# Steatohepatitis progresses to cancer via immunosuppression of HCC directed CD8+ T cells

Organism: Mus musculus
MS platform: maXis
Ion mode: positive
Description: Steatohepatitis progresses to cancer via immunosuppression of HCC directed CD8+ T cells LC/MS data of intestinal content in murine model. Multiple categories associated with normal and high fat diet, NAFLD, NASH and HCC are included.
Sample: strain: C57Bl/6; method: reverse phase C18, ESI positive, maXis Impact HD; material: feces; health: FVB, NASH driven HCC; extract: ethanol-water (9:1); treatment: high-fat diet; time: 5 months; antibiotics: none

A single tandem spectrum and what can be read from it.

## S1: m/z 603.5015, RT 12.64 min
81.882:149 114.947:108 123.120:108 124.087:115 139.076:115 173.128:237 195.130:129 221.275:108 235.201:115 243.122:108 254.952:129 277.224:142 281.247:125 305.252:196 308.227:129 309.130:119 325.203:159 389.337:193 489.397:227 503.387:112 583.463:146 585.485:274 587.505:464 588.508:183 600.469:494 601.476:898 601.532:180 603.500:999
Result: The ion is C38H67O5+. A better scan would help confirm this.
